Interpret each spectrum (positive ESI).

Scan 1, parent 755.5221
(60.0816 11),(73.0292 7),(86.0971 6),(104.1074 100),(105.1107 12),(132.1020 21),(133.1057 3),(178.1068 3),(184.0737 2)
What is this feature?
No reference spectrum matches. Formula: undetermined. Fragments with one fitting formula: 132.1020 C6H14NO2+, 104.1074 C5H14NO+, 86.0971 C5H12N+, 73.0292 C3H5O2+. Observed at 19.6 min.

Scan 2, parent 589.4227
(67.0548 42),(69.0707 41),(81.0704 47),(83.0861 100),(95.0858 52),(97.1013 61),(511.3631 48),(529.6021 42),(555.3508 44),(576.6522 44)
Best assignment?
C32H62O7P+; most likely C32H63O8P as [M+H-H2O]+. No structure assigned. A better scan would help confirm this. Estimated probability 0.77. Observed at 19.6 min.
Peaks: 67.0548: C5H7+; 69.0707: C5H9+; 81.0704: C6H9+; 83.0861: C6H11+; 95.0858: C7H11+; 97.1013: C7H13+

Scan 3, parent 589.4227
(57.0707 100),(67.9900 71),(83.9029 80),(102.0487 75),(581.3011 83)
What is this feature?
Ion formula probably C32H62O7P+. A better scan would help confirm this. Observed at 19.8 min.

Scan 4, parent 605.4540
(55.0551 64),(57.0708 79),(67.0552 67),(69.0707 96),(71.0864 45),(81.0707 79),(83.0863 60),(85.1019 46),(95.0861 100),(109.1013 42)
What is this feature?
A weak lead: PA O-30:1, C33H65O7P, [M+H]+. A better scan would help confirm this. Estimated probability 0.65. Observed at 19.8 min.
Peaks: 55.0551: C4H7+; 57.0708: C4H9+; 67.0552: C5H7+; 69.0707: C5H9+; 71.0864: C5H11+; 81.0707: C6H9+; 83.0863: C6H11+; 85.1019: C6H13+; 95.0861: C7H11+; 109.1013: C8H13+

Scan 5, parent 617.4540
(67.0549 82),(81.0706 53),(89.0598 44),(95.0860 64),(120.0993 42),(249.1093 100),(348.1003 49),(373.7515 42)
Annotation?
Ion formula probably C34H66O7P+. A better scan would help confirm this. Estimated probability 0.72. Observed at 20.1 min.
Peaks: 67.0549: C5H7+; 81.0706: C6H9+; 95.0860: C7H11+

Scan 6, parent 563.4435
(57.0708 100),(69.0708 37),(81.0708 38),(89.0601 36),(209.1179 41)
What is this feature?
C36H60NaO3+; most likely C36H60O3 as [M+Na]+. No structure assigned. Likely class: Steroids and steroid derivatives. A better scan would help confirm this. Estimated probability 0.74. Observed at 20.1 min.
Candidates for C36H60O3 [M+Na]+, with the chance of each: CC(=O)CCCCCCC(=O)OC1CCC2(C)C(=CCC3C2CCC2(C)C(C(C)CCCC(C)C)CCC32)C1 (0.12); CC(C)CCCC(C)C1CCC2C3CC=C4CC(OC(=O)CCCCCCCC=O)CCC4(C)C3CCC12C (0.11); none of these (0.77)
Peaks: 57.0708: C4H9+; 69.0708: C5H9+; 81.0708: C6H9+; 209.1179: C12H17O3+

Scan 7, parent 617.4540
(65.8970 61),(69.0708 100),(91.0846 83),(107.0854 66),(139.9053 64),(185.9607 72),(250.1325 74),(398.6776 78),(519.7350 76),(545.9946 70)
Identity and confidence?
Ion formula probably C34H66O7P+. A better scan would help confirm this. Much of the strong signal is not assigned to this ion. Observed at 20.3 min.

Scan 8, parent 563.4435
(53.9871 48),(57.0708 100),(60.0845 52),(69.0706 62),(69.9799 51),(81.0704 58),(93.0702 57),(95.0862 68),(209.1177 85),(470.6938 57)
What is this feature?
C36H60NaO3+; most likely C36H60O3 as [M+Na]+. No structure assigned. Likely class: Steroids and steroid derivatives. A better scan would help confirm this. Estimated probability 0.73. Observed at 20.4 min.
Candidates for C36H60O3 [M+Na]+, with the chance of each: CC(=O)CCCCCCC(=O)OC1CCC2(C)C(=CCC3C2CCC2(C)C(C(C)CCCC(C)C)CCC32)C1 (0.12); CC(C)CCCC(C)C1CCC2C3CC=C4CC(OC(=O)CCCCCCCC=O)CCC4(C)C3CCC12C (0.11); none of these (0.77)
Peaks: 57.0708: C4H9+; 69.0706: C5H9+; 81.0704: C6H9+; 93.0702: C7H9+; 95.0862: C7H11+; 209.1177: C12H17O3+

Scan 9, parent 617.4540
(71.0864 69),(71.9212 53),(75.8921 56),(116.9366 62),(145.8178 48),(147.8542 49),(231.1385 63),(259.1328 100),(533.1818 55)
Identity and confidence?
Ion formula probably C34H66O7P+. A better scan would help confirm this. Much of the strong signal is not assigned to this ion. Observed at 20.4 min.

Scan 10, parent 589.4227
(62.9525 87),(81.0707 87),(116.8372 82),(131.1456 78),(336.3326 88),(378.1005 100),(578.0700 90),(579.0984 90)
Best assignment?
Ion formula probably C32H62O7P+. A better scan would help confirm this. Much of the strong signal is not assigned to this ion. Observed at 20.4 min.

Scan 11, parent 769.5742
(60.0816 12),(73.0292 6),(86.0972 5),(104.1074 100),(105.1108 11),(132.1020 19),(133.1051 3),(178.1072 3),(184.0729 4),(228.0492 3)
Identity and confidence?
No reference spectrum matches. Formula: undetermined. Fragments with one fitting formula: 132.1020 C6H14NO2+, 104.1074 C5H14NO+. Observed at 20.5 min.

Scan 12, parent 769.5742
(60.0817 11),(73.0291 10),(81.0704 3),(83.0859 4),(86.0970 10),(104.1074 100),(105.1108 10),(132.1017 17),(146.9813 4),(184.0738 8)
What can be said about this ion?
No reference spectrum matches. Formula: undetermined. Fragments with one fitting formula: 104.1074 C5H14NO+, 86.0970 C5H12N+, 73.0291 C3H5O2+. Observed at 20.5 min.

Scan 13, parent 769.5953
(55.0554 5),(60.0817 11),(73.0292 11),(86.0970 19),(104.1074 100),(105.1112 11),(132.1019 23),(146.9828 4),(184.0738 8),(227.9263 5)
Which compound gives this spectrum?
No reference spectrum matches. Formula: undetermined. Fragments with one fitting formula: 104.1074 C5H14NO+, 86.0970 C5H12N+. Observed at 20.5 min.

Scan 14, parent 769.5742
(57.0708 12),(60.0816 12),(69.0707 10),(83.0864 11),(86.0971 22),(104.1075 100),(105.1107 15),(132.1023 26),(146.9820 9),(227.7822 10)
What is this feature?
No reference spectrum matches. Formula: undetermined. Fragments with one fitting formula: 132.1023 C6H14NO2+, 104.1075 C5H14NO+, 86.0971 C5H12N+. Observed at 20.6 min.

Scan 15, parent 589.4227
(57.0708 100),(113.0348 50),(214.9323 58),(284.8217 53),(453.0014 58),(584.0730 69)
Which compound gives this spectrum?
Ion formula probably C32H62O7P+. A better scan would help confirm this. Observed at 20.6 min.

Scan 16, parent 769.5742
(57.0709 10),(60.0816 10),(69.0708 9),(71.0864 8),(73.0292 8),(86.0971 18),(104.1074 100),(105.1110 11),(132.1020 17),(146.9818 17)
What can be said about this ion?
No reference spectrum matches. Formula: undetermined. Fragments with one fitting formula: 132.1020 C6H14NO2+, 104.1074 C5H14NO+, 86.0971 C5H12N+. Observed at 20.7 min.

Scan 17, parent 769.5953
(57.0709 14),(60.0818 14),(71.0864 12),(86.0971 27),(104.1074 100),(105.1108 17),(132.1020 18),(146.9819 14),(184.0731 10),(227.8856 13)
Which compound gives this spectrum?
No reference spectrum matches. Formula: undetermined. Fragments with one fitting formula: 132.1020 C6H14NO2+, 104.1074 C5H14NO+, 86.0971 C5H12N+. Observed at 20.7 min.

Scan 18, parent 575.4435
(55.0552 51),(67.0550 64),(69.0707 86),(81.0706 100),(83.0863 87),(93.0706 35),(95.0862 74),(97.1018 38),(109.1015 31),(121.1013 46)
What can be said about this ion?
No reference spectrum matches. Formula: undetermined. Fragments with one fitting formula: 121.1013 C9H13+, 109.1015 C8H13+, 97.1018 C7H13+, 95.0862 C7H11+, 93.0706 C7H9+, 83.0863 C6H11+, 81.0706 C6H9+. Observed at 20.7 min.

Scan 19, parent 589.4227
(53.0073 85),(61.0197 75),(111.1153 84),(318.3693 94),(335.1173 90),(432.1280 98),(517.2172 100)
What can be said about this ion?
Ion formula probably C32H62O7P+. A better scan would help confirm this. Observed at 20.7 min.

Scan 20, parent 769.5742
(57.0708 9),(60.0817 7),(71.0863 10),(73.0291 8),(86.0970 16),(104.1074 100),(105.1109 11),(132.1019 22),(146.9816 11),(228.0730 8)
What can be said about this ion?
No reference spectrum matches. Formula: undetermined. Fragments with one fitting formula: 104.1074 C5H14NO+, 86.0970 C5H12N+, 73.0291 C3H5O2+, 71.0863 C5H11+. Observed at 20.8 min.

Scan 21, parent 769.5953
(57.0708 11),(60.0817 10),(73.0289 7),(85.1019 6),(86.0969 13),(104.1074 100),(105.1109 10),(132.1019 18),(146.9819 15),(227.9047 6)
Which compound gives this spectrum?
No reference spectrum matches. Formula: undetermined. Fragments with one fitting formula: 104.1074 C5H14NO+, 86.0969 C5H12N+, 85.1019 C6H13+, 73.0289 C3H5O2+. Observed at 20.8 min.

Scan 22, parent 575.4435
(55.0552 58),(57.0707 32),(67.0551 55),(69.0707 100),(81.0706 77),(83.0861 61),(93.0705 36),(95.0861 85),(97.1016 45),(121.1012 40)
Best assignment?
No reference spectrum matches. Formula: undetermined. Fragments with one fitting formula: 121.1012 C9H13+, 97.1016 C7H13+, 95.0861 C7H11+, 93.0705 C7H9+, 83.0861 C6H11+, 81.0706 C6H9+. Observed at 20.8 min.

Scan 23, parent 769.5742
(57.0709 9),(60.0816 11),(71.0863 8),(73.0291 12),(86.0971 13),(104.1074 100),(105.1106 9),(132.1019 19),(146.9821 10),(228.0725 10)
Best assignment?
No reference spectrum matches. Formula: undetermined. Fragments with one fitting formula: 104.1074 C5H14NO+, 86.0971 C5H12N+, 73.0291 C3H5O2+. Observed at 20.8 min.

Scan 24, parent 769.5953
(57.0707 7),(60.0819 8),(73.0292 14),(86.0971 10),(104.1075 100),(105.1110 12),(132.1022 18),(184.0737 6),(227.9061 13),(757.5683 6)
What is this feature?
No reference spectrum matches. Formula: undetermined. Fragments with one fitting formula: 132.1022 C6H14NO2+, 104.1075 C5H14NO+, 86.0971 C5H12N+. Observed at 20.8 min.

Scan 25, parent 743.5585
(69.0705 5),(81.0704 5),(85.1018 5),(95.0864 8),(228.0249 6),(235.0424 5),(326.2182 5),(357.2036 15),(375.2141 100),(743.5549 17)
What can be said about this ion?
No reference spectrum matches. Formula: undetermined. Fragments with one fitting formula: 95.0864 C7H11+, 69.0705 C5H9+. Observed at 20.9 min.

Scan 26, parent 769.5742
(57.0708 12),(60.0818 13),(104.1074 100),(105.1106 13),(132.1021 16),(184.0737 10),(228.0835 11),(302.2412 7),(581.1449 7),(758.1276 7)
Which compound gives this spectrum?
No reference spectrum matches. Formula: undetermined. Fragments with one fitting formula: 132.1021 C6H14NO2+, 104.1074 C5H14NO+. Observed at 20.9 min.

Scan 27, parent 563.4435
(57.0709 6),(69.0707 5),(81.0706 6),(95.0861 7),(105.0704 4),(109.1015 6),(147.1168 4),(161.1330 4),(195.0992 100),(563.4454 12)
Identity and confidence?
Ion formula probably C36H60NaO3+. Likely class: Steroids and steroid derivatives. Estimated probability 0.61. Observed at 20.9 min.
Candidates for C36H60O3 [M+Na]+, with the chance of each: CC(C)CCCC(C)C1CCC2C3CC=C4CC(OC(=O)CCCCCCCC=O)CCC4(C)C3CCC12C (0.34); CC(=O)CCCCCCC(=O)OC1CCC2(C)C(=CCC3C2CCC2(C)C(C(C)CCCC(C)C)CCC32)C1 (0.07); none of these (0.59)
Peaks: 57.0709: C4H9+; 69.0707: C5H9+; 81.0706: C6H9+; 95.0861: C7H11+; 105.0704: C8H9+; 109.1015: C8H13+; 195.0992: C9H16NaO3+; 563.4454: C36H60NaO3+ precursor

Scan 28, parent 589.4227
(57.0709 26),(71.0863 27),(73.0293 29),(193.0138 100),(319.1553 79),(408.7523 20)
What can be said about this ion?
Ion formula probably C32H62O7P+. A better scan would help confirm this. Observed at 20.9 min.

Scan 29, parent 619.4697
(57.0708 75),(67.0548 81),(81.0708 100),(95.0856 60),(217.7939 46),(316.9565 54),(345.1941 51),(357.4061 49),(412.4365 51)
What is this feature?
A weak lead: PA O-31:1, C34H67O7P, [M+H]+. A better scan would help confirm this. Estimated probability 0.69. Observed at 20.9 min.
Peaks: 57.0708: C4H9+; 67.0548: C5H7+; 81.0708: C6H9+; 95.0856: C7H11+

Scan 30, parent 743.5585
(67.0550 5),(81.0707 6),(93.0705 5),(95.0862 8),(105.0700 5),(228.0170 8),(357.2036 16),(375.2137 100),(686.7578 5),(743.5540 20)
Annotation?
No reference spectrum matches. Formula: undetermined. Fragments with one fitting formula: 105.0700 C8H9+, 95.0862 C7H11+, 93.0705 C7H9+, 81.0707 C6H9+. Observed at 21.0 min.

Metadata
Sample origin: Homo sapiens
Mass spectrometer: Q Exactive Plus
Material: blood plasma
Extract: MTBE/methanol
Data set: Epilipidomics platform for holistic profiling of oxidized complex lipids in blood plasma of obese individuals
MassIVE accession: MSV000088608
